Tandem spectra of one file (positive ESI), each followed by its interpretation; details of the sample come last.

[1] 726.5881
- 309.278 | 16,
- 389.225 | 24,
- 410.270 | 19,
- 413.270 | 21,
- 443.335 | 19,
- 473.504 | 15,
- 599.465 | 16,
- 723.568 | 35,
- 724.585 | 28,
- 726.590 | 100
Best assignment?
Best ion formula, uncertain: C42H80NO8+. A better scan would help confirm this. RT 687 s.

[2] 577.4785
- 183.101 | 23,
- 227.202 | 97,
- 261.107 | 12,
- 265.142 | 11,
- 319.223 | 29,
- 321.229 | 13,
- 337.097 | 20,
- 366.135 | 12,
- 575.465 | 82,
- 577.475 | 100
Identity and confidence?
No confident match or formula. RT 688 s.

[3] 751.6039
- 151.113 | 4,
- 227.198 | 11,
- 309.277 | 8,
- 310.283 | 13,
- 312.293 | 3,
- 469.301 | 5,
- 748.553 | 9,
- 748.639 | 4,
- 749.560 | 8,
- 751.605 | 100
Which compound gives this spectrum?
No confident match or formula. RT 689 s.

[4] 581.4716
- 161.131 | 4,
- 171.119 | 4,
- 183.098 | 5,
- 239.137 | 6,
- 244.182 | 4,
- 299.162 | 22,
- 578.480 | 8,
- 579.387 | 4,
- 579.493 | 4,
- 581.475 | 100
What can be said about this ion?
Best ion formula, uncertain: C33H66NaO6+. This ion alone may not settle the call. RT 690 s.

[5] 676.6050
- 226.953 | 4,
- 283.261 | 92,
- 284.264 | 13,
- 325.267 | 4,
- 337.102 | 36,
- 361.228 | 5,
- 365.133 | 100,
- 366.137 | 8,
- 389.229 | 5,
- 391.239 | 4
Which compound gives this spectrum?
Best ion formula, uncertain: C39H82NO7+. RT 692 s.

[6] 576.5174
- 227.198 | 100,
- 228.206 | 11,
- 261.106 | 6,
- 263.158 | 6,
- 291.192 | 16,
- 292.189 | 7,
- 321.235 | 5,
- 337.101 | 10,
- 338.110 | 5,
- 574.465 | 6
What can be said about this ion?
Composition C33H70NO6+; not identified further. A better scan would help confirm this. RT 693 s.

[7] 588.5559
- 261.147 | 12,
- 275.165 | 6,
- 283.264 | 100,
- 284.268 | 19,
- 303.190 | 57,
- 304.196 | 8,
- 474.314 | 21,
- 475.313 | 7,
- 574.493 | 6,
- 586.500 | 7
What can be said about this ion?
Best ion formula, uncertain: C35H74NO5+. A better scan would help confirm this. RT 695 s.

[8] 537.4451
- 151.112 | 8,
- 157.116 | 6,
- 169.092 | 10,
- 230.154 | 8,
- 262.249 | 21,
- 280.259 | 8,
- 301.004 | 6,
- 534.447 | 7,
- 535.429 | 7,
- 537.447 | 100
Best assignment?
Best ion formula, uncertain: C31H62NaO5+. This ion alone may not settle the call. RT 697 s.

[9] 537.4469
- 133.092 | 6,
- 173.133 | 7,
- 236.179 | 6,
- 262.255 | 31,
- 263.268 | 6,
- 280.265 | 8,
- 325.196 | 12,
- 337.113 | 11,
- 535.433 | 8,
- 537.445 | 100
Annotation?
Best ion formula, uncertain: C31H62NaO5+. This ion alone may not settle the call. RT 698 s.

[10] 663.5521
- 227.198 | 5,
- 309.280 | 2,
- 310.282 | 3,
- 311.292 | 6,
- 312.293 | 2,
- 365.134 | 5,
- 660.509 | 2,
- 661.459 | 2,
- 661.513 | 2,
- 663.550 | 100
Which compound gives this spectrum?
Best ion formula, uncertain: C41H75O6+. A better scan would help confirm this. RT 702 s.

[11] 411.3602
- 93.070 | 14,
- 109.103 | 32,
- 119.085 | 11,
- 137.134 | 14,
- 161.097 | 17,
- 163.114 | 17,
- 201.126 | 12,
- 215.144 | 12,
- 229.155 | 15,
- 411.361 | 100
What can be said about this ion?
Best ion formula, uncertain: C29H47O+. A better scan would help confirm this. RT 704 s.

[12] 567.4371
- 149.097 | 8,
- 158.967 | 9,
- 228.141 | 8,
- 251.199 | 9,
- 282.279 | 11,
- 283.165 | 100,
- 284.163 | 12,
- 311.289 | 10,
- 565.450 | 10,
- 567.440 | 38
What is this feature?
No confident match or formula. RT 704 s.

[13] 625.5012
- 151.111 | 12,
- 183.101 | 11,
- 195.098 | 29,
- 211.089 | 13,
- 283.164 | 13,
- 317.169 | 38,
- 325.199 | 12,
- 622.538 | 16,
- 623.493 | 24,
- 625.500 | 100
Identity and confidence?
Best ion formula, uncertain: C35H70NaO7+. This ion alone may not settle the call. RT 705 s.

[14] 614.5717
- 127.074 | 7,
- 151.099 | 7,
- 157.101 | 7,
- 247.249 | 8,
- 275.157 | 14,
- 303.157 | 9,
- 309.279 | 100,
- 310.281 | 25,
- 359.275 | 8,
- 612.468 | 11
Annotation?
Best ion formula, uncertain: C37H76NO5+. A better scan would help confirm this. RT 705 s.
Peak formulas, by exact mass: 309.279 = C20H37O2+; 157.101 = C12H13+; 127.074 = C7H11O2+

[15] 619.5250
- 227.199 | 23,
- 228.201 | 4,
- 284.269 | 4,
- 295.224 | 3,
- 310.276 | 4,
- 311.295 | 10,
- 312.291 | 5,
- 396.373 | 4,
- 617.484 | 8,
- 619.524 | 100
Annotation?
Best ion formula, uncertain: C37H72NaO5+. This ion alone may not settle the call. RT 707 s.
Peak formulas, by exact mass: 619.524 = C37H72NaO5+ (precursor); 311.295 = C20H39O2+; 295.224 = C16H32NaO3+; 227.199 = C14H27O2+

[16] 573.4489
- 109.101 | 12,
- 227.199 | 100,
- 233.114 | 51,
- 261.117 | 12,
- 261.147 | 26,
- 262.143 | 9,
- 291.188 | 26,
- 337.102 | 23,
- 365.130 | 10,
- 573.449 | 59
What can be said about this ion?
Fragments with one fitting formula: 109.101 C8H13+. RT 707 s.

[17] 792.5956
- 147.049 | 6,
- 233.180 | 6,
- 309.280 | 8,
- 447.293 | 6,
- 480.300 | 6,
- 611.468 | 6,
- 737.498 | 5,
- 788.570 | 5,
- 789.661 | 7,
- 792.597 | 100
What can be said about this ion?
Composition C44H83NNaO9+; not identified further. This ion alone may not settle the call. RT 711 s.

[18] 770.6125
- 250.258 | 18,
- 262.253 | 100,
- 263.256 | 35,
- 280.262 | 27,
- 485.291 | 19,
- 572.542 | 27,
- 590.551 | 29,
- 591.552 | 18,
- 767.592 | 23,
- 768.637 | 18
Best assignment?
Likely formula C44H83NO9 ([M+H]+, ion C44H84NO9+). Likely class: Sphingolipids. RT 711 s.
Peak formulas, by exact mass: 590.551 = C38H72NO3+ (C6H12O6 lost); 572.542 = C38H70NO2+ (C6H14O7 lost); 280.262 = C18H34NO+; 262.253 = C18H32N+

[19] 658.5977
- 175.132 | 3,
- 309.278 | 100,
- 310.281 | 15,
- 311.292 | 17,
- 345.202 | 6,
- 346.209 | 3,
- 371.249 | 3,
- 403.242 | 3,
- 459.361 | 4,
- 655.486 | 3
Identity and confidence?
Best ion formula, uncertain: C39H80NO6+. RT 712 s.
Possible structures for C39H76O6 [M+NH4]+ (probability): CCCCCCCCC=CCCCCCCCC(=O)OCCOCCOCCOCCOCCCCCCCCCCCCC (in silico), p=0.15; not listed, p=0.85
Peak formulas, by exact mass: 309.278 = C20H37O2+

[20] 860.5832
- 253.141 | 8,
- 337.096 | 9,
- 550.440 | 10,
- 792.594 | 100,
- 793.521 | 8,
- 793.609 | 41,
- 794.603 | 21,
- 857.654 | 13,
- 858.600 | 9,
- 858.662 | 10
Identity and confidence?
Unassigned. RT 713 s.

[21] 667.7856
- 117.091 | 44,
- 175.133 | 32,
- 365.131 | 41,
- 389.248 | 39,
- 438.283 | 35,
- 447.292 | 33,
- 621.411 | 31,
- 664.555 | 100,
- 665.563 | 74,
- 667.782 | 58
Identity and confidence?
Fragments with one fitting formula: 117.091 C6H13O2+. RT 718 s.

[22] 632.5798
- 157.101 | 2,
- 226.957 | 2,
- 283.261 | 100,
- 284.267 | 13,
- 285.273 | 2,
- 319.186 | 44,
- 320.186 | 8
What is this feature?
Tentatively CCCCCCCCCCCCCCCC(=O)OCCOCCOCCOCCOCCCCCCCCCCCCC or a related isomer (C37H74O6, [M+NH4]+). Likely class: Fatty Acyls. RT 722 s.
Possible structures for C37H74O6 [M+NH4]+ (probability): CCCCCCCCCCCCCCCC(=O)OCCOCCOCCOCCOCCCCCCCCCCCCC, p=0.39; not listed, p=0.61
Peak formulas, by exact mass: 283.261 = C18H35O2+

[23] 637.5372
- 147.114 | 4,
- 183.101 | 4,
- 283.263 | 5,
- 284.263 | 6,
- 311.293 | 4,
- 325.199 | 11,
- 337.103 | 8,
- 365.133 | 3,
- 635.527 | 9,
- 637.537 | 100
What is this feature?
Best ion formula, uncertain: C39H73O6+. A better scan would help confirm this. RT 731 s.

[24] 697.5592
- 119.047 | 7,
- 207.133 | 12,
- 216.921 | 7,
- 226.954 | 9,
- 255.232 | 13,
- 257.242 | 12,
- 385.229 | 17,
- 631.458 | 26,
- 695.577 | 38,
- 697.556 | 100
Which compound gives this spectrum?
Unknown. RT 734 s.

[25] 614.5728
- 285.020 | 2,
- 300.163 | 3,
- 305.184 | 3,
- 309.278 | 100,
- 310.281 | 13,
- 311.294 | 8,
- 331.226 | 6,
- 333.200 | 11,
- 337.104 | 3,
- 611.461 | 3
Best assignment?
Likely formula C37H72O5 ([M+NH4]+, ion C37H76NO5+). RT 735 s.
Peak formulas, by exact mass: 311.294 = C20H39O2+; 309.278 = C20H37O2+

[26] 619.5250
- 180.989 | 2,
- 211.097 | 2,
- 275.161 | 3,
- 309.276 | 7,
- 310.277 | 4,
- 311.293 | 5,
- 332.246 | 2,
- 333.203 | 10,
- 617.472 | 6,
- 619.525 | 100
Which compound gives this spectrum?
Best ion formula, uncertain: C39H71O5+. A better scan would help confirm this. RT 738 s.

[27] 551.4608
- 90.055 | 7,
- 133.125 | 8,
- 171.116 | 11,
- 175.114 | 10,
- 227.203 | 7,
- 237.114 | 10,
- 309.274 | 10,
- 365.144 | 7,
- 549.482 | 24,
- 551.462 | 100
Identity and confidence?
Best ion formula, uncertain: C32H64NaO5+. This ion alone may not settle the call. RT 744 s.

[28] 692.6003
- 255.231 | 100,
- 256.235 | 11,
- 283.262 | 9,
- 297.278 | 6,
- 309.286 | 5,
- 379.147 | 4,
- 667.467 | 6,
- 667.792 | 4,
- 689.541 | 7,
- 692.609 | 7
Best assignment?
Ranked ion formulas (unconfirmed): C39H82NO8+, score 0.13. RT 745 s.

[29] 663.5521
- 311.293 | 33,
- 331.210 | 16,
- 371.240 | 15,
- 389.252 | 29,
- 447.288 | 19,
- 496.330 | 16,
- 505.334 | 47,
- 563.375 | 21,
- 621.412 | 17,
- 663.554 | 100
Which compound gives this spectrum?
Best ion formula, uncertain: C41H75O6+. Some main peaks are unassigned, so the spectrum may be mixed. RT 747 s.

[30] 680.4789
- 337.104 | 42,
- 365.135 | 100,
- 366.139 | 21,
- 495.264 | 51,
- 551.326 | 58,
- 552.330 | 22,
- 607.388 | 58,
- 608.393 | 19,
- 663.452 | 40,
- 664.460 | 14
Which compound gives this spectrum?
Best ion formula, uncertain: C42H67NO4P+. Likely class: Organic phosphoric acids and derivatives. A better scan would help confirm this. RT 756 s.
Peak formulas, by exact mass: 664.460 = C42H65O4P+•; 663.452 = C42H64O4P+ (NH3 lost); 607.388 = C38H56O4P+ (C4H11N lost); 551.326 = C34H48O4P+ (C8H19N lost); 495.264 = C30H40O4P+ (C12H27N lost)

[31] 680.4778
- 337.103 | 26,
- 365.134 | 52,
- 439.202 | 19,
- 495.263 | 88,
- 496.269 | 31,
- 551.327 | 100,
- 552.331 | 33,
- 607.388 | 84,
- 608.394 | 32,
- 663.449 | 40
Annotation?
Likely Tris(2,4-di-tert-butylphenyl)phosphate, CC(C)(C)c1ccc(OP(=O)(Oc2ccc(C(C)(C)C)cc2C(C)(C)C)Oc2ccc(C(C)(C)C)cc2C(C)(C)C)c(C(C)(C)C)c1 (C42H63O4P, [M+NH4]+). Likely class: Organic phosphoric acids and derivatives. RT 757 s.
Possible structures for C42H63O4P [M+NH4]+ (probability): Tris(2,4-di-tert-butylphenyl)phosphate, CC(C)(C)c1ccc(OP(=O)(Oc2ccc(C(C)(C)C)cc2C(C)(C)C)Oc2ccc(C(C)(C)C)cc2C(C)(C)C)c(C(C)(C)C)c1, p=0.73; not listed, p=0.27
Peak formulas, by exact mass: 663.449 = C42H64O4P+ (NH3 lost); 608.394 = C38H57O4P+•; 607.388 = C38H56O4P+ (C4H11N lost); 551.327 = C34H48O4P+ (C8H19N lost); 495.263 = C30H40O4P+ (C12H27N lost); 439.202 = C26H32O4P+

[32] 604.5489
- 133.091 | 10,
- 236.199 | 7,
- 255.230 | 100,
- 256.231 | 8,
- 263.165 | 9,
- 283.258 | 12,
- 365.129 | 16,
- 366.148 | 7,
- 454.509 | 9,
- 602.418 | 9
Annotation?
Ranked ion formulas (unconfirmed): C35H74NO6+, score 0.33. RT 760 s.

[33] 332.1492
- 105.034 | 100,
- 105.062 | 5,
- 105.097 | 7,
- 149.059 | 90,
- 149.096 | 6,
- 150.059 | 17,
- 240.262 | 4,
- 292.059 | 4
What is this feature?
[M+NH4]+ of C18H18O5; probably Diethylene glycol dibenzoate, O=C(OCCOCCOC(=O)c1ccccc1)c1ccccc1 or a near isomer. Likely class: Benzene and substituted derivatives. RT 764 s.
Possible structures for C18H18O5 [M+NH4]+ (probability): Diethylene glycol dibenzoate, O=C(OCCOCCOC(=O)c1ccccc1)c1ccccc1, p=0.47; not listed, p=0.53
Peak formulas, by exact mass: 149.096 = C10H13O+ (C8H9NO4 lost); 149.059 = C9H9O2+ (C9H13NO3 lost); 105.034 = C7H5O+

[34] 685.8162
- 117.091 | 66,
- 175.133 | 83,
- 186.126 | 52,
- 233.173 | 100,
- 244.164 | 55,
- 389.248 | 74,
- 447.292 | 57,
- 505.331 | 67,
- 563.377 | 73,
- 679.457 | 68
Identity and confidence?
Fragments with one fitting formula: 117.091 C6H13O2+. RT 765 s.

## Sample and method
Organism: Homo sapiens
Mass spectrometer: maXis
Study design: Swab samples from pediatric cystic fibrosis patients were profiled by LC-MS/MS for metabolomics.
Clinical group: pediatric cystic fibrosis
Method: maXis LC-MS/MS
Title: Pediatric CF samples
Repository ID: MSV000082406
